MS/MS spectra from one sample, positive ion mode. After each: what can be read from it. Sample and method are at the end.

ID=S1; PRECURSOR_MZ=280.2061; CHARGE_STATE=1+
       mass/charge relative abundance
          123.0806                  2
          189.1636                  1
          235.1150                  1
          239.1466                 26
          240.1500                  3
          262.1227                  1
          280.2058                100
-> Tentative composition C20H26N+. Another ion of the same compound would help confirm this. Retention 204 s.

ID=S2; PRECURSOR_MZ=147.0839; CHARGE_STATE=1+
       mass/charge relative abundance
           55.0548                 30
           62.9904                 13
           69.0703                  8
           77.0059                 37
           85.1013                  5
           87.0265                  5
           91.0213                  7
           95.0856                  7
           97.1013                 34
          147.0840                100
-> Ion C7H15OS+, likely [M+H]+ of C7H14OS; structure open. Retention 199 s.
Annotated peaks: 55.0548: C4H7+ (C3H8OS lost); 62.9904: CH3OS+ (C6H12 lost); 69.0703: C5H9+ (C2H6OS lost); 77.0059: C2H5OS+ (C5H10 lost); 85.1013: C6H13+ (CH2OS lost); 87.0265: C4H7S+ (C3H8O lost); 91.0213: C3H7OS+ (C4H8 lost); 95.0856: C7H11+ (H4OS lost); 97.1013: C7H13+ (H2OS lost); 147.0840: C7H15OS+ (precursor)

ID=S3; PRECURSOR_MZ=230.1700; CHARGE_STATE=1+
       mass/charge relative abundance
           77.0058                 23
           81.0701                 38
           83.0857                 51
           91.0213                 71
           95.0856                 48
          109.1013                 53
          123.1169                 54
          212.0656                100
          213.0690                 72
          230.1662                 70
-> Low-mass fragments fit 123.1169 C9H15+, 109.1013 C8H13+, 95.0856 C7H11+, 83.0857 C6H11+, 81.0701 C6H9+. Retention 202 s.

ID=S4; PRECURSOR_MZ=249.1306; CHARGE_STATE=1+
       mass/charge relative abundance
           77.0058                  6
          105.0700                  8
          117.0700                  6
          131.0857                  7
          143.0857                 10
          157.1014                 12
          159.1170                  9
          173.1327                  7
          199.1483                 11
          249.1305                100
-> Ranked ion formulas (unconfirmed): C15H21OS+ 0.72. Assuming C15H21OS+: fragments: 199.1483 C15H19+, 173.1327 C13H17+, 159.1170 C12H15+, 157.1014 C12H13+, 143.0857 C11H11+, 131.0857 C10H11+, 117.0700 C9H9+, 105.0700 C8H9+, 77.0058 C2H5OS+. Retention 199 s.

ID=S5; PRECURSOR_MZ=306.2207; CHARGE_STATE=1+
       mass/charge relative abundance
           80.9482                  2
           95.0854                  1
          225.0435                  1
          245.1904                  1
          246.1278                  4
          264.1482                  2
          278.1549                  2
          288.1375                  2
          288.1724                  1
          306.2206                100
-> Tentative composition C22H28N+. This scan alone may not settle the call. Retention 211 s.

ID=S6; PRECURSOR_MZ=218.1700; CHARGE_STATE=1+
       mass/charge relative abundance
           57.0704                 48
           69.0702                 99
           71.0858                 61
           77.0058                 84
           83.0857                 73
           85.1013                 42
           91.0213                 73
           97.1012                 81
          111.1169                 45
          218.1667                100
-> Low-mass fragments fit 111.1169 C8H15+, 97.1012 C7H13+, 85.1013 C6H13+, 83.0857 C6H11+, 71.0858 C5H11+, 69.0702 C5H9+, 57.0704 C4H9+. Retention 206 s.

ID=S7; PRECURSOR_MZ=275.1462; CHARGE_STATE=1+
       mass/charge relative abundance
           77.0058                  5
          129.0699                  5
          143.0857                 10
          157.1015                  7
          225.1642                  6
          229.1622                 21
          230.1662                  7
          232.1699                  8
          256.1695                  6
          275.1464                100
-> Low-mass fragments fit 157.1015 C12H13+, 143.0857 C11H11+, 129.0699 C10H9+. Retention 211 s.

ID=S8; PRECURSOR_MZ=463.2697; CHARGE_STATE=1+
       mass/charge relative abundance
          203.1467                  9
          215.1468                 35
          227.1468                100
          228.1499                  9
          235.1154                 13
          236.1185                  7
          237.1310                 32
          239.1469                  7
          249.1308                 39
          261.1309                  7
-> No annotation. Retention 197 s.

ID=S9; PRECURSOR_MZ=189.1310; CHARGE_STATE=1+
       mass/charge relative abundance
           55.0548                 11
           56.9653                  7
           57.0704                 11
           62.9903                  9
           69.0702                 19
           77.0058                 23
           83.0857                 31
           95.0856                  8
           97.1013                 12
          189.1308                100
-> Ion C10H21OS+, likely [M+H]+ of C10H20OS; structure open. Retention 208 s.
Annotated peaks: 55.0548: C4H7+ (C6H14OS lost); 57.0704: C4H9+ (C6H12OS lost); 62.9903: CH3OS+ (C9H18 lost); 69.0702: C5H9+ (C5H12OS lost); 77.0058: C2H5OS+ (C8H16 lost); 83.0857: C6H11+ (C4H10OS lost); 95.0856: C7H11+ (C3H10OS lost); 97.1013: C7H13+ (C3H8OS lost); 189.1308: C10H21OS+ (precursor)

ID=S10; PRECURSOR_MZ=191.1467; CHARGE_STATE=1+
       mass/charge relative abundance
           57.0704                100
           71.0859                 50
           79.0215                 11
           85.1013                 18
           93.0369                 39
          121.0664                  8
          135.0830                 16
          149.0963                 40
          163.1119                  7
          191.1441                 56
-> Neutral losses: C4H8 to 135.0830. Low-mass fragments fit 85.1013 C6H13+, 71.0859 C5H11+, 57.0704 C4H9+. Retention 196 s.

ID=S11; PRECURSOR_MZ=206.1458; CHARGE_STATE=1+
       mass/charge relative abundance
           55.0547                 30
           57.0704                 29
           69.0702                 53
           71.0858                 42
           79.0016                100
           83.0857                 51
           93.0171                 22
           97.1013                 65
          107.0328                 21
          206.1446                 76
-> No annotation. Retention 195 s.

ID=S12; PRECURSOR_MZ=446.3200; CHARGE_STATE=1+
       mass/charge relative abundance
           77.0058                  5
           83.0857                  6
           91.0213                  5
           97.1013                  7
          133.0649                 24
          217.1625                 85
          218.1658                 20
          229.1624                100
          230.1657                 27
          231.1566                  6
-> Ranked ion formulas (unconfirmed): C26H44N3OS+ 0.25. Low-mass fragments fit 97.1013 C7H13+, 83.0857 C6H11+. Retention 209 s.

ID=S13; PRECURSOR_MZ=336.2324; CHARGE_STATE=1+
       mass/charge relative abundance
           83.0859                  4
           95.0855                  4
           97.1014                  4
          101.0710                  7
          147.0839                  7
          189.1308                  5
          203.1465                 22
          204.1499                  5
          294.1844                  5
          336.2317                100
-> The ion is C23H30NO+. This scan alone may not settle the call. Retention 193 s.

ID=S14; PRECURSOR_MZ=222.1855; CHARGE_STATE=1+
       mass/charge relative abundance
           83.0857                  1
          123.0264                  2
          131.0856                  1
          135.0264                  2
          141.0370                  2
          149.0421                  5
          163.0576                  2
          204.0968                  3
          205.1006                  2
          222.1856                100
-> The ion is C14H24NO+. This scan alone may not settle the call. Retention 209 s.

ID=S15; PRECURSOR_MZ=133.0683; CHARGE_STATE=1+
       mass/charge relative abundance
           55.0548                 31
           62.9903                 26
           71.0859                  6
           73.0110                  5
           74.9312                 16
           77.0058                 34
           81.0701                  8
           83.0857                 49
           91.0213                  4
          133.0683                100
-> Tentative composition C6H13OS+. Retention 196 s.
Candidates for C6H12OS [M+H]+, with the chance of each: 1-sulfinylhexane, CCCCCC=S=O: 17%; 3-methyl-1-sulfinylpentane, CCC(C)CC=S=O: 4%; none of these: 79%
Annotated peaks: 55.0548: C4H7+ (C2H6OS lost); 62.9903: CH3OS+ (C5H10 lost); 71.0859: C5H11+ (CH2OS lost); 73.0110: C3H5S+ (C3H8O lost); 77.0058: C2H5OS+ (C4H8 lost); 81.0701: C6H9+ (H4OS lost); 83.0857: C6H11+ (H2OS lost); 91.0213: C3H7OS+ (C3H6 lost); 133.0683: C6H13OS+ (precursor)

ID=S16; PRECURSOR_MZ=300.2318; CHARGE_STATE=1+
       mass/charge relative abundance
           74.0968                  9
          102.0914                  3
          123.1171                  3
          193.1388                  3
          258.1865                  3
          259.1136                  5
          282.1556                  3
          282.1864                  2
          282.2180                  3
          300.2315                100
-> Tentative composition C20H30NO+. Retention 192 s.

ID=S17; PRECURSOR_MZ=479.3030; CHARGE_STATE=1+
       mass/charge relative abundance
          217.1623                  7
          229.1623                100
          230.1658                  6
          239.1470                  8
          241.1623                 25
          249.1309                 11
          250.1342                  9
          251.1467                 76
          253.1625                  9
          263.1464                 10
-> Ranked ion formulas (unconfirmed): C24H47O7S+ 0.14. Retention 210 s.

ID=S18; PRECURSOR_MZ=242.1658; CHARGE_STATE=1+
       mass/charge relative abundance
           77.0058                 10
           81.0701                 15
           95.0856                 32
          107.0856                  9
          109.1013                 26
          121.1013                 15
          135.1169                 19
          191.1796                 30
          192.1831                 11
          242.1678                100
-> Low-mass fragments fit 135.1169 C10H15+, 121.1013 C9H13+, 109.1013 C8H13+, 107.0856 C8H11+, 95.0856 C7H11+, 81.0701 C6H9+. Retention 208 s.

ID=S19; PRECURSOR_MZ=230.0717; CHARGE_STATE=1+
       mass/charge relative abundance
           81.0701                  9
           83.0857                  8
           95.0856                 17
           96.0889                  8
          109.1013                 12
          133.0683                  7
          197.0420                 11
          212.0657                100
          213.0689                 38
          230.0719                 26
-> No confident match or formula. Retention 200 s.

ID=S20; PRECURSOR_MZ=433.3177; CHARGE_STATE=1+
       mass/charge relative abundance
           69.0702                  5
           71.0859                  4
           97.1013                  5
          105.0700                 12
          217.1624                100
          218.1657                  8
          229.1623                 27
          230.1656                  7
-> The ion at 217.1624 would be the monomer if this is a proton-bound dimer. Low-mass fragments fit 105.0700 C8H9+, 97.1013 C7H13+. Retention 212 s.

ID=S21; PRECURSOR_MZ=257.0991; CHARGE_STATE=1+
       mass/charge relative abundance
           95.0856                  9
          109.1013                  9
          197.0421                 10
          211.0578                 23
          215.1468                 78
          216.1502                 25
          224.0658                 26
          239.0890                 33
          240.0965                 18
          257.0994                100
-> Neutral losses: H2O to 239.0890, C2H6O to 211.0578. Low-mass fragments fit 95.0856 C7H11+. Retention 205 s.

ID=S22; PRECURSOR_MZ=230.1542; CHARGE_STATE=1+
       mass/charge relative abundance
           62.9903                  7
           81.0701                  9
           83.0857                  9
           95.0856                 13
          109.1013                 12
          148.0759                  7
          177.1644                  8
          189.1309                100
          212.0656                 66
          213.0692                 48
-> The ion is C15H20NO+. This scan alone may not settle the call. Retention 193 s.

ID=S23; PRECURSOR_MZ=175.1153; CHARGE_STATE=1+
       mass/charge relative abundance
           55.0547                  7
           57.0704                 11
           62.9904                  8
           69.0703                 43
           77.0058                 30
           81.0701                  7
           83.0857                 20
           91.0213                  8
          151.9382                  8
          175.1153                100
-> Ion C9H19OS+, likely [M+H]+ of C9H18OS; structure open. Retention 201 s.
Annotated peaks: 55.0547: C4H7+ (C5H12OS lost); 57.0704: C4H9+ (C5H10OS lost); 62.9904: CH3OS+ (C8H16 lost); 69.0703: C5H9+ (C4H10OS lost); 77.0058: C2H5OS+ (C7H14 lost); 81.0701: C6H9+ (C3H10OS lost); 83.0857: C6H11+ (C3H8OS lost); 91.0213: C3H7OS+ (C6H12 lost); 175.1153: C9H19OS+ (precursor)

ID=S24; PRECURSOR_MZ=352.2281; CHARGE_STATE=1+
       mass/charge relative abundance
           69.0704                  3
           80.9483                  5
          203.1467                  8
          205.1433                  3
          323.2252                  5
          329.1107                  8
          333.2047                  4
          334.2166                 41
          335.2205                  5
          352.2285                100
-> Tentative composition C23H30NO2+. This scan alone may not settle the call. Retention 194 s.
Annotated peaks: 69.0704: C5H9+; 323.2252: C22H29NO+•; 334.2166: C23H28NO+ (H2O lost); 352.2285: C23H30NO2+ (precursor)

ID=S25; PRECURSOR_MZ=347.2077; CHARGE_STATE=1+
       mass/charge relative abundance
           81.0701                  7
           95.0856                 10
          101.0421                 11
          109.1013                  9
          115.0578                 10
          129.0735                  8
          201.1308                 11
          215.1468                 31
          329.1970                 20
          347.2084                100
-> Ranked ion formulas (unconfirmed): C18H35O2S2+ 0.21. Neutral losses: H2O to 329.1970. Low-mass fragments fit 109.1013 C8H13+, 95.0856 C7H11+, 81.0701 C6H9+. Retention 191 s.

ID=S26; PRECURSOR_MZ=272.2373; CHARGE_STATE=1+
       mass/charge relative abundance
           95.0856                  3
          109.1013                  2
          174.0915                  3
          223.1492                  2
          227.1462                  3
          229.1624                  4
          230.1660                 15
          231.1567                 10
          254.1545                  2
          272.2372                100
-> Low-mass fragments fit 109.1013 C8H13+, 95.0856 C7H11+. Retention 212 s.

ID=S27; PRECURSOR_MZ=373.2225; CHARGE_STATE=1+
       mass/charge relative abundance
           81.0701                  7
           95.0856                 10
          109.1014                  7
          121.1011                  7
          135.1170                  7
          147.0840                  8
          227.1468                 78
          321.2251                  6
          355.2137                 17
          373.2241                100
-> Tentative composition C19H33O7+. Another ion of the same compound would help confirm this. Retention 205 s.

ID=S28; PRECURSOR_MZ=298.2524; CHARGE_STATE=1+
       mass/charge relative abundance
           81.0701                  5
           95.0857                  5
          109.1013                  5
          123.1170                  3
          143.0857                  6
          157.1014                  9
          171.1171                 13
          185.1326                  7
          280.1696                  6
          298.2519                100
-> Tentative composition C21H32N+. Retention 208 s.
Annotated peaks: 81.0701: C6H9+; 95.0857: C7H11+; 109.1013: C8H13+ (C13H19N lost); 123.1170: C9H15+ (C12H17N lost); 143.0857: C11H11+ (C10H21N lost); 157.1014: C12H13+ (C9H19N lost); 171.1171: C13H15+ (C8H17N lost); 185.1326: C14H17+ (C7H15N lost); 298.2519: C21H32N+ (precursor)

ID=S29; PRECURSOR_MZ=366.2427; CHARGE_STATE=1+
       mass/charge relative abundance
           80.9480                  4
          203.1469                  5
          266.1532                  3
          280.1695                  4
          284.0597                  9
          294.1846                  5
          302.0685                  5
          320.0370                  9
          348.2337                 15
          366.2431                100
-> The ion is C24H32NO2+. Retention 197 s.

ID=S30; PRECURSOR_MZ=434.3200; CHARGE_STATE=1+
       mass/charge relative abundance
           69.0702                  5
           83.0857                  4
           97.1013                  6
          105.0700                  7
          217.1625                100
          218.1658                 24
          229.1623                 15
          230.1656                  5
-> Tentative composition C25H44N3OS+. Retention 212 s.
Annotated peaks: 69.0702: C5H9+; 83.0857: C6H11+; 97.1013: C7H13+; 105.0700: C8H9+; 217.1625: C12H25OS+; 229.1623: C13H25OS+

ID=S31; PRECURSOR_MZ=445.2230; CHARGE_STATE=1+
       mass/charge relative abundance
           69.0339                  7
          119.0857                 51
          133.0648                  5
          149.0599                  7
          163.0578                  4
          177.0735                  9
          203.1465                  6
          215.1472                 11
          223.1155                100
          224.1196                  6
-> The ion at 223.1155 would be the monomer if this is a proton-bound dimer. Ranked ion formulas (unconfirmed): C20H38NaO7S+ 0.19. Low-mass fragments fit 119.0857 C9H11+, 69.0339 C4H5O+. Retention 192 s.

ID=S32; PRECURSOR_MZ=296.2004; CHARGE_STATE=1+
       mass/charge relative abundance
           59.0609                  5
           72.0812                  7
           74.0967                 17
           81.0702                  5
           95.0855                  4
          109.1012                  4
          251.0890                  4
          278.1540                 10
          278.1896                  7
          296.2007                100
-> Neutral losses: H2O to 278.1896. Low-mass fragments fit 109.1012 C8H13+, 95.0855 C7H11+, 81.0702 C6H9+, 74.0967 C4H12N+, 72.0812 C4H10N+, 59.0609 C2H7N2+. Retention 193 s.

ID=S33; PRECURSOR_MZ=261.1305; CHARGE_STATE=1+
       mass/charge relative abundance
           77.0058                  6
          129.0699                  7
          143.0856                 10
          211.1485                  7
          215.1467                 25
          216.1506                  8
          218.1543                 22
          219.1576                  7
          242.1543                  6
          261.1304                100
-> The ion is C10H22NaO6+. Another ion of the same compound would help confirm this. Retention 198 s.

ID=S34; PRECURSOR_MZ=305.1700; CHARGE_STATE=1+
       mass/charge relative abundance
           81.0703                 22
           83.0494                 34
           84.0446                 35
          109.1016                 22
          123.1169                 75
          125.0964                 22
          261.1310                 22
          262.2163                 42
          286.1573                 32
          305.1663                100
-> Low-mass fragments fit 125.0964 C8H13O+, 123.1169 C9H15+, 109.1016 C8H13+, 84.0446 C4H6NO+, 83.0494 C5H7O+, 81.0703 C6H9+. Retention 202 s.

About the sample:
Source given for the study: environmental samples
MS platform: Q Exactive
Preparation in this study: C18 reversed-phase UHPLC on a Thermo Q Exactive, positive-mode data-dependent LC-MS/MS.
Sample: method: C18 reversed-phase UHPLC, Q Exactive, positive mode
Dataset: EMP 500 Metabolomics
